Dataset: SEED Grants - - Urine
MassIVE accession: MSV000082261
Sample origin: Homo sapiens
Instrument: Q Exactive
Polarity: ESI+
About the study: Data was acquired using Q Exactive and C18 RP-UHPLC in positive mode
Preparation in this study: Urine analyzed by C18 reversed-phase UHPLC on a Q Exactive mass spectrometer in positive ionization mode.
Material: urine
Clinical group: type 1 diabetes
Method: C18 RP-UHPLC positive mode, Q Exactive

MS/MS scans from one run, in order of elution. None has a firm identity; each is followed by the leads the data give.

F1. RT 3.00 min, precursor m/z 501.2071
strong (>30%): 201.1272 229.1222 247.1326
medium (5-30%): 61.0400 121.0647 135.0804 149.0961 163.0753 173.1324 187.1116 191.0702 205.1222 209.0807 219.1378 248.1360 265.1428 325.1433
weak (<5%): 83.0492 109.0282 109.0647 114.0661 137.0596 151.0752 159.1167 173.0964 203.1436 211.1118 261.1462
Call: Tentative formulas, best first: C22H33N2O11+ 0.70. Assuming C22H33N2O11+: fragment formulas: 325.1433 C20H21O4+, 265.1428 C15H21O4+, 247.1326 C15H19O3+, 229.1222 C15H17O2+, 219.1378 C14H19O2+, 209.0807 C11H13O4+, 205.1222 C13H17O2+, 201.1272 C14H17O+, 191.0702 C11H11O3+, 187.1116 C13H15O+, 173.1324 C13H17+, 173.0964 C12H13O+, 163.0753 C10H11O2+, 159.1167 C12H15+, 151.0752 C9H11O2+, 149.0961 C10H13O+, 135.0804 C9H11O+, 121.0647 C8H9O+, 83.0492 C5H7O+.

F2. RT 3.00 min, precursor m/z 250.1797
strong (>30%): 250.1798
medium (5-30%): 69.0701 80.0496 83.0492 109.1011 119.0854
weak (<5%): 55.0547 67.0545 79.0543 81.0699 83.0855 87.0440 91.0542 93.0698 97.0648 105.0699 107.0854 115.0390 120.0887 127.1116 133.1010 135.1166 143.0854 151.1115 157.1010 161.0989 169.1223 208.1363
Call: [M]+ of C15H24NO2; a weak lead is 10-pyridin-1-ium-1-yldecanoic acid, O=C(O)CCCCCCCCC[n+]1ccccc1 or something close to it. (p = 0.50).
Ranked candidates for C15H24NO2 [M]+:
  10-pyridin-1-ium-1-yldecanoic acid, O=C(O)CCCCCCCCC[n+]1ccccc1: 35%
  none of these: 65%
Annotated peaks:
  m/z 250.1798 C15H24NO2+ precursor
  m/z 157.1010 C12H13+ (loss of C3H11NO2)
  m/z 151.1115 C10H15O+ (loss of C5H9NO)
  m/z 135.1166 C10H15+ (loss of C5H9NO2)
  m/z 133.1010 C10H13+ (loss of C5H11NO2)
  m/z 127.1116 C8H15O+ (loss of C7H9NO)
  m/z 119.0854 C9H11+ (loss of C6H13NO2)
  m/z 109.1011 C8H13+ (loss of C7H11NO2)
  m/z 107.0854 C8H11+ (loss of C7H13NO2)
  m/z 105.0699 C8H9+ (loss of C7H15NO2)
  m/z 93.0698 C7H9+ (loss of C8H15NO2)
  m/z 91.0542 C7H7+ (loss of C8H17NO2)
  m/z 83.0855 C6H11+ (loss of C9H13NO2)
  m/z 83.0492 C5H7O+ (loss of C10H17NO)
  m/z 81.0699 C6H9+ (loss of C9H15NO2)
  m/z 80.0496 C5H6N+ (loss of C10H18O2)
  m/z 79.0543 C6H7+ (loss of C9H17NO2)
  m/z 69.0701 C5H9+ (loss of C10H15NO2)
  m/z 67.0545 C5H7+ (loss of C10H17NO2)
  m/z 55.0547 C4H7+ (loss of C11H17NO2)

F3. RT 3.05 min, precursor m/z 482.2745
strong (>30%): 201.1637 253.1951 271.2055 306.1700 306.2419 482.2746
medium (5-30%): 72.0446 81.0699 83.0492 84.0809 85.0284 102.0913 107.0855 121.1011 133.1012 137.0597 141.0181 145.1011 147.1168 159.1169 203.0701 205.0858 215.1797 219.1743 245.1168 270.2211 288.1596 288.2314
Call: C25H40NO8+; most likely C25H39NO8 as [M+H]+. No structure assigned. Likely class: Steroids and steroid derivatives. (p = 0.87).
Annotated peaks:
  m/z 482.2746 C25H40NO8+ precursor
  m/z 306.2419 C19H32NO2+ (loss of C6H8O6)
  m/z 306.1700 C17H24NO4+ (loss of C8H16O4)
  m/z 288.2314 C19H30NO+ (loss of C6H10O7)
  m/z 288.1596 C17H22NO3+ (loss of C8H18O5)
  m/z 271.2055 C19H27O+
  m/z 270.2211 C19H28N+
  m/z 253.1951 C19H25+
  m/z 245.1168 C15H17O3+
  m/z 219.1743 C15H23O+
  m/z 215.1797 C16H23+
  m/z 205.0858 C12H13O3+
  m/z 203.0701 C12H11O3+
  m/z 201.1637 C15H21+
  m/z 159.1169 C12H15+
  m/z 147.1168 C11H15+
  m/z 145.1011 C11H13+
  m/z 141.0181 C6H5O4+
  m/z 137.0597 C8H9O2+
  m/z 133.1012 C10H13+
  m/z 121.1011 C9H13+
  m/z 107.0855 C8H11+
  m/z 102.0913 C5H12NO+
  m/z 85.0284 C4H5O2+
  m/z 84.0809 C5H10N+
  m/z 83.0492 C5H7O+
  m/z 81.0699 C6H9+
  m/z 72.0446 C3H6NO+

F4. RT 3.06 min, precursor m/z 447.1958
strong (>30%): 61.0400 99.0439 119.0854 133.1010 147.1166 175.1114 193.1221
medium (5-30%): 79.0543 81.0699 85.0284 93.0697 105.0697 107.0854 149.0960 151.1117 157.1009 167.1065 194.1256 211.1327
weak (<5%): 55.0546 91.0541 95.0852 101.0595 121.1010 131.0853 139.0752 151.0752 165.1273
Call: C19H31N2O10+; most likely C19H30N2O10 as [M+H]+. No structure assigned. Likely class: Carboxylic acids and derivatives. This scan alone may not settle the call. (p = 0.73).
Annotated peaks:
  m/z 211.1327 C12H19O3+
  m/z 193.1221 C12H17O2+
  m/z 175.1114 C12H15O+
  m/z 167.1065 C10H15O2+
  m/z 165.1273 C11H17O+
  m/z 157.1009 C12H13+
  m/z 151.1117 C10H15O+
  m/z 149.0960 C10H13O+
  m/z 147.1166 C11H15+
  m/z 139.0752 C8H11O2+
  m/z 133.1010 C10H13+
  m/z 121.1010 C9H13+
  m/z 119.0854 C9H11+
  m/z 107.0854 C8H11+
  m/z 105.0697 C8H9+
  m/z 101.0595 C5H9O2+
  m/z 99.0439 C5H7O2+
  m/z 95.0852 C7H11+
  m/z 93.0697 C7H9+
  m/z 85.0284 C4H5O2+
  m/z 81.0699 C6H9+
  m/z 79.0543 C6H7+
  m/z 55.0546 C4H7+

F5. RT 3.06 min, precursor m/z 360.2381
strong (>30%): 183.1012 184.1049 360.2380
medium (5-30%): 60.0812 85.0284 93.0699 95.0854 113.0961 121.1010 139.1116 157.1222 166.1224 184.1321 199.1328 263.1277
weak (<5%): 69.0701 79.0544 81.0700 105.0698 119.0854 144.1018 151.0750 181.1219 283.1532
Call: Tentatively the lipid CAR 11:1;O2 (C18H33NO6, [M+H]+). (p = 0.50).
Annotated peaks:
  m/z 360.2380 C18H34NO6+ precursor
  m/z 199.1328 C11H19O3+ (loss of C7H15NO3)
  m/z 184.1321 C10H18NO2+ (loss of C8H16O4)
  m/z 183.1012 C10H15O3+ (loss of C8H19NO3)
  m/z 181.1219 C11H17O2+ (loss of C7H17NO4)
  m/z 166.1224 C10H16NO+ (loss of C8H18O5)
  m/z 157.1222 C9H17O2+
  m/z 139.1116 C9H15O+
  m/z 121.1010 C9H13+
  m/z 113.0961 C7H13O+
  m/z 105.0698 C8H9+
  m/z 95.0854 C7H11+
  m/z 93.0699 C7H9+
  m/z 85.0284 C4H5O2+
  m/z 81.0700 C6H9+
  m/z 79.0544 C6H7+
  m/z 60.0812 C3H10N+

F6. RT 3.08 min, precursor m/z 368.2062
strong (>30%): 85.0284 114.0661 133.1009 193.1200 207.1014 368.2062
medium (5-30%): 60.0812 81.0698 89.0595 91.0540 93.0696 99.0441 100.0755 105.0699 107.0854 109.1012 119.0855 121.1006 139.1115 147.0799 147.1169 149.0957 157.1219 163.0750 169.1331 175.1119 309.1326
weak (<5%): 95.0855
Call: C19H30NO6+; most likely C19H29NO6 as [M+H]+. No structure assigned. (p = 0.83).
Annotated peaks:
  m/z 368.2062 C19H30NO6+ precursor
  m/z 309.1326 C16H21O6+ (loss of C3H9N)
  m/z 207.1014 C12H15O3+ (loss of C7H15NO3)
  m/z 175.1119 C12H15O+ (loss of C7H15NO5)
  m/z 163.0750 C10H11O2+
  m/z 157.1219 C9H17O2+
  m/z 149.0957 C10H13O+
  m/z 147.1169 C11H15+
  m/z 147.0799 C10H11O+
  m/z 139.1115 C9H15O+
  m/z 133.1009 C10H13+
  m/z 121.1006 C9H13+
  m/z 119.0855 C9H11+
  m/z 109.1012 C8H13+
  m/z 107.0854 C8H11+
  m/z 105.0699 C8H9+
  m/z 100.0755 C5H10NO+
  m/z 99.0441 C5H7O2+
  m/z 95.0855 C7H11+
  m/z 93.0696 C7H9+
  m/z 91.0540 C7H7+
  m/z 89.0595 C4H9O2+
  m/z 85.0284 C4H5O2+
  m/z 81.0698 C6H9+
  m/z 60.0812 C3H10N+

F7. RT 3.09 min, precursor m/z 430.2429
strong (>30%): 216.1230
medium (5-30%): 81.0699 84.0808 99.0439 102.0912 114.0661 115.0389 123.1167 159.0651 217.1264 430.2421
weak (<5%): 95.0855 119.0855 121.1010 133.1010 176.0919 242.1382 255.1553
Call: Likely COC(=O)CCC(=O)OCCN1C(C)(C)CC(OC(=O)CCC(=O)OC)CC1(C)C (C21H35NO8, [M+H]+). Likely class: Carboxylic acids and derivatives. (p = 0.76).
Ranked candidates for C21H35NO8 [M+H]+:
  COC(=O)CCC(=O)OCCN1C(C)(C)CC(OC(=O)CCC(=O)OC)CC1(C)C: 76%
  none of these: 24%
Annotated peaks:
  m/z 430.2421 C21H36NO8+ precursor
  m/z 242.1382 C12H20NO4+ (loss of C9H16O4)
  m/z 216.1230 C10H18NO4+
  m/z 176.0919 C7H14NO4+
  m/z 159.0651 C7H11O4+ (*CCOC(=O)CCC(=O)OC)
  m/z 123.1167 C9H15+
  m/z 121.1010 C9H13+
  m/z 115.0389 C5H7O3+ (*C(=O)CCC(=O)OC)
  m/z 102.0912 C5H12NO+
  m/z 99.0439 C5H7O2+
  m/z 84.0808 C5H10N+ tetrahydropyridinium (piperidine type)
  m/z 81.0699 C6H9+

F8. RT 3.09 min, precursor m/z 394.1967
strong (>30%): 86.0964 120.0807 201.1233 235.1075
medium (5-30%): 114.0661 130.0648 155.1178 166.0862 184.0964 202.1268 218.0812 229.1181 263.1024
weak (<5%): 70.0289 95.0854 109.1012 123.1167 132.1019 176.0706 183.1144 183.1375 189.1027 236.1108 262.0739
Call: [M+H]+ of C19H27N3O6; a weak lead is Leu-Phe-Asp, CC(C)CC(N)C(=O)NC(Cc1ccccc1)C(=O)NC(CC(=O)O)C(=O)O or something close to it. (p = 0.52).
Annotated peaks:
  m/z 263.1024 C13H15N2O4+ (loss of C6H13NO2)
  m/z 235.1075 C12H15N2O3+ (loss of C7H13NO3)
  m/z 229.1181 C10H17N2O4+ (loss of C9H11NO2)
  m/z 218.0812 C12H12NO3+ (loss of C7H16N2O3)
  m/z 201.1233 C9H17N2O3+ (loss of C10H11NO3)
  m/z 184.0964 C9H14NO3+
  m/z 166.0862 C9H12NO2+
  m/z 155.1178 C8H15N2O+
  m/z 132.1019 C6H14NO2+
  m/z 130.0648 C9H8N+
  m/z 123.1167 C9H15+
  m/z 120.0807 C8H10N+
  m/z 114.0661 C4H8N3O+
  m/z 86.0964 C5H12N+

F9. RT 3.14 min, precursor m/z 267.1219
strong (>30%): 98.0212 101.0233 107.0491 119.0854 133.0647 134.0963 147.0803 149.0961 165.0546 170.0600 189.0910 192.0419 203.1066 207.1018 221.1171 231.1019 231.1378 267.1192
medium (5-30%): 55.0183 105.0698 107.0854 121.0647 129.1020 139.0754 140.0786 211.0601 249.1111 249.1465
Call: Neutral losses: 2 H2O to 231.1019, CH2O2 to 221.1171, C2H4O2 to 207.1018, CH2O2 + H2O to 203.1066. Tentative formulas, best first: C14H19O5+ 0.88. Assuming C14H19O5+: assigned ions: 249.1111 C14H17O4+, 231.1019 C14H15O3+, 221.1171 C13H17O3+, 211.0601 C10H11O5+, 207.1018 C12H15O3+, 203.1066 C13H15O2+, 189.0910 C12H13O2+, 165.0546 C9H9O3+, 149.0961 C10H13O+, 147.0803 C10H11O+, 139.0754 C8H11O2+, 133.0647 C9H9O+, 121.0647 C8H9O+, 119.0854 C9H11+, 107.0854 C8H11+, 107.0491 C7H7O+, 105.0698 C8H9+, 101.0233 C4H5O3+, 55.0183 C3H3O+.

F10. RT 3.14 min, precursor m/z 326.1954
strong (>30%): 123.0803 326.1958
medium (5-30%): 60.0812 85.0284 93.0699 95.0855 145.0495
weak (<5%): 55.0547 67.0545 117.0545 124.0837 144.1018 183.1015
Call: Tentatively the lipid CAR 10:3;O (C17H27NO5, [M+H]+). (p = 0.58).
Annotated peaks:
  m/z 326.1958 C17H28NO5+ precursor
  m/z 145.0495 C6H9O4+ (loss of C11H19NO)
  m/z 144.1018 C7H14NO2+ (loss of C10H14O3)
  m/z 123.0803 C8H11O+
  m/z 117.0545 C5H9O3+
  m/z 95.0855 C7H11+
  m/z 93.0699 C7H9+
  m/z 85.0284 C4H5O2+
  m/z 67.0545 C5H7+
  m/z 60.0812 C3H10N+

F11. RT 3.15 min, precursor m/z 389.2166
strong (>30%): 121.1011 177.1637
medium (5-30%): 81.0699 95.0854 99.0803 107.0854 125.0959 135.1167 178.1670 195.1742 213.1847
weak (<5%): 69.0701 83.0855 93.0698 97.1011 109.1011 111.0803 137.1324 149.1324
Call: C19H33O8+; most likely C19H32O8 as [M+H]+. No structure assigned. (p = 0.86).
Annotated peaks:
  m/z 213.1847 C13H25O2+ (loss of C6H8O6)
  m/z 195.1742 C13H23O+ (loss of C6H10O7)
  m/z 177.1637 C13H21+
  m/z 149.1324 C11H17+
  m/z 137.1324 C10H17+
  m/z 135.1167 C10H15+
  m/z 125.0959 C8H13O+
  m/z 121.1011 C9H13+
  m/z 111.0803 C7H11O+
  m/z 109.1011 C8H13+
  m/z 107.0854 C8H11+
  m/z 99.0803 C6H11O+
  m/z 95.0854 C7H11+
  m/z 83.0855 C6H11+
  m/z 81.0699 C6H9+

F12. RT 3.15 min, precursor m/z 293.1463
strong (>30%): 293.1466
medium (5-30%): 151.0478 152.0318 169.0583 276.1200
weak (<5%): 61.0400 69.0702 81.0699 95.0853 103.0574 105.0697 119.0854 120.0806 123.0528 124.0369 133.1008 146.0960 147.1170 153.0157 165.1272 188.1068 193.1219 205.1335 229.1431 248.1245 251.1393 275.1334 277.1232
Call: Tentatively the lipid FA 8:1 amide of glutamine (C13H22N2O4, [M+Na]+). (p = 0.56).
Annotated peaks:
  m/z 293.1466 C13H22N2NaO4+ precursor
  m/z 276.1200 C13H19NNaO4+ (loss of NH3)
  m/z 251.1393 C13H19N2O3+ (loss of H3NaO)
  m/z 248.1245 C12H19NNaO3+ (loss of CH3NO)
  m/z 229.1431 C12H21O4+ (loss of CHN2Na)
  m/z 205.1335 C12H17N2O+ (loss of CH5NaO3)
  m/z 193.1219 C12H17O2+ (loss of CH5N2NaO2)
  m/z 188.1068 C12H14NO+ (loss of CH8NNaO3)
  m/z 169.0583 C5H10N2NaO3+ (loss of C8H12O)
  m/z 165.1272 C11H17O+ (loss of C2H5N2NaO3)
  m/z 153.0157 C5H6NaO4+ (loss of C8H16N2)
  m/z 152.0318 C5H7NNaO3+ (loss of C8H15NO)
  m/z 151.0478 C5H8N2NaO2+ (loss of C8H14O2)
  m/z 147.1170 C11H15+ (loss of C2H7N2NaO4)
  m/z 146.0960 C10H12N+ (loss of C3H10NNaO4)
  m/z 133.1008 C10H13+ (loss of C3H9N2NaO4)
  m/z 124.0369 C4H7NNaO2+ (loss of C9H15NO2)
  m/z 123.0528 C4H8N2NaO+ (loss of C9H14O3)
  m/z 120.0806 C8H10N+ (loss of C5H12NNaO4)
  m/z 119.0854 C9H11+ (loss of C4H11N2NaO4)
  m/z 105.0697 C8H9+ (loss of C5H13N2NaO4)
  m/z 95.0853 C7H11+ (loss of C6H11N2NaO4)
  m/z 81.0699 C6H9+
  m/z 69.0702 C5H9+

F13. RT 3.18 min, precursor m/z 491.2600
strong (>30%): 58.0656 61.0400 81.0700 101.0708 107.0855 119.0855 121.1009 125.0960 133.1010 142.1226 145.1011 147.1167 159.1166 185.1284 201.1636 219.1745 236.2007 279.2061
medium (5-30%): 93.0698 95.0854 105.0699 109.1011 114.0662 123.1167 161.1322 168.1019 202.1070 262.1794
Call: Small ions: 161.1322 C12H17+, 159.1166 C12H15+, 147.1167 C11H15+, 145.1011 C11H13+, 142.1226 C8H16NO+, 133.1010 C10H13+, 125.0960 C8H13O+, 123.1167 C9H15+, 121.1009 C9H13+, 119.0855 C9H11+, 114.0662 C4H8N3O+, 109.1011 C8H13+, 107.0855 C8H11+, 105.0699 C8H9+, 101.0708 C4H9N2O+, 95.0854 C7H11+, 93.0698 C7H9+, 81.0700 C6H9+, 58.0656 C3H8N+. Tentative formulas, best first: C22H39N2O10+ 0.38.

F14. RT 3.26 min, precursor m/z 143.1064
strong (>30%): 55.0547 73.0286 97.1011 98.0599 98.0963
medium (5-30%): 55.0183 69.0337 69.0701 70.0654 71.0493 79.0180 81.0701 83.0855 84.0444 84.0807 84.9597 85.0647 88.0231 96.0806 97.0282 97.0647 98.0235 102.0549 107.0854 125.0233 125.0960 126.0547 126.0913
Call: Neutral losses: H2O to 125.0960, CH2O2 to 97.1011, C2H4O2 to 83.0855. Small ions: 125.0960 C8H13O+, 98.0963 C6H12N+, 98.0599 C5H8NO+, 97.1011 C7H13+, 97.0647 C6H9O+, 96.0806 C6H10N+, 85.0647 C5H9O+, 84.0807 C5H10N+, 84.0444 C4H6NO+, 83.0855 C6H11+, 81.0701 C6H9+, 73.0286 C3H5O2+, 71.0493 C4H7O+, 70.0654 C4H8N+, 69.0701 C5H9+, 69.0337 C4H5O+, 55.0547 C4H7+, 55.0183 C3H3O+.

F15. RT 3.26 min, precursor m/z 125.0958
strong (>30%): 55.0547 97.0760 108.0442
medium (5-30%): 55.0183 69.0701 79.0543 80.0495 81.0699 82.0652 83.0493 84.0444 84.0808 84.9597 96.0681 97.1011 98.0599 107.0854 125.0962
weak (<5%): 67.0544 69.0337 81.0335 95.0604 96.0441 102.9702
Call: The ion is C8H13O+.

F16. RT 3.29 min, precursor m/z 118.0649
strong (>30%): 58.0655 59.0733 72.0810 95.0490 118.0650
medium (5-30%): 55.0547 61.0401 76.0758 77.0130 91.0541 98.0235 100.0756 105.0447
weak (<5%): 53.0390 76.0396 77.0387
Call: Best ion formula, uncertain: C8H8N+.

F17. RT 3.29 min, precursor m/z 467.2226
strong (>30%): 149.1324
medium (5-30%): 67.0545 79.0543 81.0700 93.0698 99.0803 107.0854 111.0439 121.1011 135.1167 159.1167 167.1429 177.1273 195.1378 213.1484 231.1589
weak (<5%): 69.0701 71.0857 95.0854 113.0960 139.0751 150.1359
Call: Best ion formula, uncertain: C19H35N2O11+. (p = 0.77).
Annotated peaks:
  m/z 231.1589 C12H23O4+
  m/z 213.1484 C12H21O3+
  m/z 195.1378 C12H19O2+
  m/z 177.1273 C12H17O+
  m/z 167.1429 C11H19O+
  m/z 159.1167 C12H15+
  m/z 149.1324 C11H17+
  m/z 135.1167 C10H15+
  m/z 121.1011 C9H13+
  m/z 111.0439 C6H7O2+
  m/z 107.0854 C8H11+
  m/z 99.0803 C6H11O+
  m/z 93.0698 C7H9+
  m/z 81.0700 C6H9+
  m/z 79.0543 C6H7+
  m/z 71.0857 C5H11+
  m/z 69.0701 C5H9+
  m/z 67.0545 C5H7+

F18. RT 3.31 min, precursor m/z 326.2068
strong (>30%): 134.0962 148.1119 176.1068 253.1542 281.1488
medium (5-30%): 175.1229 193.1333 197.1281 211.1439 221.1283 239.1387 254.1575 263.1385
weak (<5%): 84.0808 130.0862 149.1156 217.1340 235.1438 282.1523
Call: Best ion formula, uncertain: C16H28N3O4+. (p = 0.59).
Annotated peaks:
  m/z 281.1488 C14H21N2O4+ (loss of C2H7N)
  m/z 263.1385 C14H19N2O3+ (loss of C2H9NO)
  m/z 253.1542 C13H21N2O3+ (loss of C3H7NO)
  m/z 239.1387 C12H19N2O3+ (loss of C4H9NO)
  m/z 235.1438 C13H19N2O2+ (loss of C3H9NO2)
  m/z 221.1283 C12H17N2O2+ (loss of C4H11NO2)
  m/z 211.1439 C11H19N2O2+ (loss of C5H9NO2)
  m/z 197.1281 C10H17N2O2+ (loss of C6H11NO2)
  m/z 193.1333 C11H17N2O+ (loss of C5H11NO3)
  m/z 176.1068 C11H14NO+ (loss of C5H14N2O3)
  m/z 175.1229 C11H15N2+ (loss of C5H13NO4)
  m/z 148.1119 C10H14N+ (loss of C6H14N2O4)
  m/z 134.0962 C9H12N+ (loss of C7H16N2O4)
  m/z 130.0862 C6H12NO2+ (loss of C10H16N2O2)
  m/z 84.0808 C5H10N+

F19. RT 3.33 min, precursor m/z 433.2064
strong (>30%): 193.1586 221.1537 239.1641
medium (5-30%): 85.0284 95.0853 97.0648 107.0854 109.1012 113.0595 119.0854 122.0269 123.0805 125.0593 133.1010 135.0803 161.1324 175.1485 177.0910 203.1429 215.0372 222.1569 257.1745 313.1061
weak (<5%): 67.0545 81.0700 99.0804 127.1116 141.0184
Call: C20H33O10+; most likely C20H32O10 as [M+H]+. No structure assigned. (p = 0.79).
Annotated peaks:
  m/z 257.1745 C14H25O4+ (loss of C6H8O6)
  m/z 239.1641 C14H23O3+ (loss of C6H10O7)
  m/z 221.1537 C14H21O2+
  m/z 203.1429 C14H19O+
  m/z 193.1586 C13H21O+
  m/z 177.0910 C11H13O2+
  m/z 175.1485 C13H19+
  m/z 161.1324 C12H17+
  m/z 141.0184 C6H5O4+
  m/z 135.0803 C9H11O+
  m/z 133.1010 C10H13+
  m/z 127.1116 C8H15O+
  m/z 125.0593 C7H9O2+
  m/z 123.0805 C8H11O+
  m/z 119.0854 C9H11+
  m/z 113.0595 C6H9O2+
  m/z 109.1012 C8H13+
  m/z 107.0854 C8H11+
  m/z 99.0804 C6H11O+
  m/z 97.0648 C6H9O+
  m/z 95.0853 C7H11+
  m/z 85.0284 C4H5O2+
  m/z 81.0700 C6H9+
  m/z 67.0545 C5H7+
